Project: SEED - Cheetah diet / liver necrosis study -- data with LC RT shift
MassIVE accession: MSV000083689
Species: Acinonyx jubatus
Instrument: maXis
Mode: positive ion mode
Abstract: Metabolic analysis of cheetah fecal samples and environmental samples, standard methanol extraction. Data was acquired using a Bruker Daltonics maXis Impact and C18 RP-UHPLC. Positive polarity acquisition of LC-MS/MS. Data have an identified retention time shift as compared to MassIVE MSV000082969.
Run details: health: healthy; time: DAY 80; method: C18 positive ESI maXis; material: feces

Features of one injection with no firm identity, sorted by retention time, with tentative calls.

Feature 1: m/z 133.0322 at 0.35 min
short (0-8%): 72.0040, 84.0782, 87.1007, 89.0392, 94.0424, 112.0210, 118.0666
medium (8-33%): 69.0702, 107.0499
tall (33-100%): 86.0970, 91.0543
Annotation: By mass alone: 69.0702 C5H9+.

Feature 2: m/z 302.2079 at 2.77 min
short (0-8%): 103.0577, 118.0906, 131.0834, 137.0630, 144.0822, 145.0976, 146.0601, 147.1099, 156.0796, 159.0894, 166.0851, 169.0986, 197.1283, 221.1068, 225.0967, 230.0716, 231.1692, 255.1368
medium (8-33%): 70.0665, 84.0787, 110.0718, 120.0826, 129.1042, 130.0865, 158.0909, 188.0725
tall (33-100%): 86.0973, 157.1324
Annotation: C14H28N3O4+; most likely C14H27N3O4 as [M+H]+. No structure assigned. Likely class: Carboxylic acids and derivatives. Estimated probability 0.79.
Peak assignments: 86.0973 C5H12N+; 110.0718 C5H8N3+; 130.0865 C6H12NO2+; 144.0822 C10H10N+; 145.0976 C6H13N2O2+; 146.0601 C9H8NO+; 169.0986 C8H13N2O2+; 197.1283 C10H17N2O2+
Structure candidates for C14H27N3O4 [M+H]+, most likely first: 15% Ala-Ile-Val, CCC(C)C(NC(=O)C(C)N)C(=O)NC(C(=O)O)C(C)C; 12% Ala-Leu-Val, CC(C)CC(NC(=O)C(C)N)C(=O)NC(C(=O)O)C(C)C; 8% Leu-Ala-Val, CC(C)CC(N)C(=O)NC(C)C(=O)NC(C(=O)O)C(C)C; 8% Ile-Ala-Val, CCC(C)C(N)C(=O)NC(C)C(=O)NC(C(=O)O)C(C)C; 3% CCCC(NC(=O)C(C)NC(=O)C(N)CC(C)C)C(=O)O (in silico); 54% none of these

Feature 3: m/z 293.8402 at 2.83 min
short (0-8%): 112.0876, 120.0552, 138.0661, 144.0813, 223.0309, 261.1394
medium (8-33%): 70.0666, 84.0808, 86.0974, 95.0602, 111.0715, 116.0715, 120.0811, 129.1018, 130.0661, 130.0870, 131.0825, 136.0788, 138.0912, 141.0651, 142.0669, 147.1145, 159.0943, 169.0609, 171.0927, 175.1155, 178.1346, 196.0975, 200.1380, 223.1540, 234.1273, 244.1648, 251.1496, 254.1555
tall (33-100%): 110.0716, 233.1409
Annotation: By mass alone: 86.0974 C5H12N+, 84.0808 C5H10N+. Possible markers: 86.0974 (leucine or isoleucine immonium), 84.0808 (lysine or pipecolate immonium).

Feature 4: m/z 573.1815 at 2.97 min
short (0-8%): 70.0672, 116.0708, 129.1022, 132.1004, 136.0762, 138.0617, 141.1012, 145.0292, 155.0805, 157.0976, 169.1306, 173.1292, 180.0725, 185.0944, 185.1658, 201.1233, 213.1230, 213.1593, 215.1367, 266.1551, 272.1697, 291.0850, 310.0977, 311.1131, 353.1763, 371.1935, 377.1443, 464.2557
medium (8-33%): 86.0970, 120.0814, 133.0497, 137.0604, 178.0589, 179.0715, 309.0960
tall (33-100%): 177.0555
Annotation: Best ion formula, uncertain: C25H33O15+. Estimated probability 0.77.
Peak assignments: 133.0497 C5H9O4+; 137.0604 C8H9O2+; 145.0292 C9H5O2+; 177.0555 C10H9O3+; 179.0715 C10H11O3+; 311.1131 C15H19O7+; 353.1763 C22H25O4+

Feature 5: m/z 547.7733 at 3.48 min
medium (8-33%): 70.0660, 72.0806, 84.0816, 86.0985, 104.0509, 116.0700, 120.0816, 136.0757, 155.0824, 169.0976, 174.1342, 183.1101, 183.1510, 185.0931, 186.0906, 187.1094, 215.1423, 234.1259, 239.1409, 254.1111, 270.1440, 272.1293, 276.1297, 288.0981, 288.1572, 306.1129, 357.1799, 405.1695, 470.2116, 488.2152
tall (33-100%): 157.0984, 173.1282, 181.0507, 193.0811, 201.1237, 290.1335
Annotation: By mass alone: 169.0976 C8H13N2O2+, 155.0824 C7H11N2O2+, 120.0816 C8H10N+, 84.0816 C5H10N+, 72.0806 C4H10N+, 70.0660 C4H8N+.
